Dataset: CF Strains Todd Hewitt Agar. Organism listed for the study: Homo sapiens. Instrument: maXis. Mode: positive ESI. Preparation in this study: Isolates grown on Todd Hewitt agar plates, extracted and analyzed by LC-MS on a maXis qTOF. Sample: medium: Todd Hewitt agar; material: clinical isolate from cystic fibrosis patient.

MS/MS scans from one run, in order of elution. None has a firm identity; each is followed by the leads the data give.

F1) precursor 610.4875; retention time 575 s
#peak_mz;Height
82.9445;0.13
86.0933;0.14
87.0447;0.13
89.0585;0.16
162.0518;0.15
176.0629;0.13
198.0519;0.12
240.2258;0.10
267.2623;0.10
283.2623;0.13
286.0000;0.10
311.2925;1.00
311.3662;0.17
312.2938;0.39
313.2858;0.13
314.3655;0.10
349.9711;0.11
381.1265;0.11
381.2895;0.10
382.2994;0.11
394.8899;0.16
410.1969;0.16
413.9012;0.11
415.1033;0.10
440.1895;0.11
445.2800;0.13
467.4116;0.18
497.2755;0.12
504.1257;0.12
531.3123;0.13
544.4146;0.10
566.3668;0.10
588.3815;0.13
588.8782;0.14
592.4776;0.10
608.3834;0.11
Low-mass fragments fit 89.0585 C4H9O2+, 87.0447 C4H7O2+. Possible markers: 89.0585 (polyethylene glycol unit).

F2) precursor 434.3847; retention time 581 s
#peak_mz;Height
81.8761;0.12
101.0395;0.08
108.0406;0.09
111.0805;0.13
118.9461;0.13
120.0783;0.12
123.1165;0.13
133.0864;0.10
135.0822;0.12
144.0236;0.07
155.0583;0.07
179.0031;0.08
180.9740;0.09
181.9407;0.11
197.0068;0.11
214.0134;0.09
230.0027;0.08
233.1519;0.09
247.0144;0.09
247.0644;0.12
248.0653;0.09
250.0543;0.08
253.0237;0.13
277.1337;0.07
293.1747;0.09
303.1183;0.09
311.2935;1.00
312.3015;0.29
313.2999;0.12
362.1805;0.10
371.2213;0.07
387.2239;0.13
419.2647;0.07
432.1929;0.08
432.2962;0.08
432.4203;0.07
C24H52NO5+; most likely C24H48O5 as [M+NH4]+. No structure assigned. Much of the strong signal is not assigned to this ion.

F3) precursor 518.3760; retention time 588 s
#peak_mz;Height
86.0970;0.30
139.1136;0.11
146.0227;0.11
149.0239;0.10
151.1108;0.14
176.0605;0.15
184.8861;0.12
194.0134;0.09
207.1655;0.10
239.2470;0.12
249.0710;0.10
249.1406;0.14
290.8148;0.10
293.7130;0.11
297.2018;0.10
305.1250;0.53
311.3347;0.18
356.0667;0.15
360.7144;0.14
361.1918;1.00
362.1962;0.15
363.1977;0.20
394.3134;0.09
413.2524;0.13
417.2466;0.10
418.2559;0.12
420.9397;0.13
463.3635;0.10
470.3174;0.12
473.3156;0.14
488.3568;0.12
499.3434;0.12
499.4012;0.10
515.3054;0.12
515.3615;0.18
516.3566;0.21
Losses from the precursor: C2H7N to 473.3156. Low-mass fragments fit 86.0970 C5H12N+. Possible markers: 86.0970 (leucine or isoleucine immonium).

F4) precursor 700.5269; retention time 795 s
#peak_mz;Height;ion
109.1012;0.26;C8H13+
111.0785;0.18;
113.1518;0.18;
133.1096;0.19;
135.0084;0.14;
135.1193;0.15;
151.1476;0.26;C11H19+
155.0103;0.15;C3H8O5P+
164.0114;0.14;
177.1649;0.19;
184.0870;0.25;
203.1282;0.15;C10H19O4+
216.9273;0.14;
221.2189;0.19;
226.9472;0.25;
233.2251;0.15;C17H29+
242.8428;0.14;
270.9799;0.15;
278.2969;0.17;
296.2876;0.14;
303.3507;0.17;
313.2670;0.16;
314.7677;0.14;
325.2731;1.00;C20H37O3+
326.2767;0.21;
328.2837;0.15;C19H38NO3+
339.2871;0.17;C21H39O3+
375.0234;0.17;
403.2258;0.14;C20H36O6P+
451.2949;0.14;
453.1253;0.14;
472.7134;0.15;
534.4927;0.14;
559.5057;0.17;C37H67O3+
561.5280;0.17;
700.5230;0.15;precursor
Best ion formula, uncertain: C39H75NO7P+. Likely class: Glycerophospholipids. (p = 0.59)
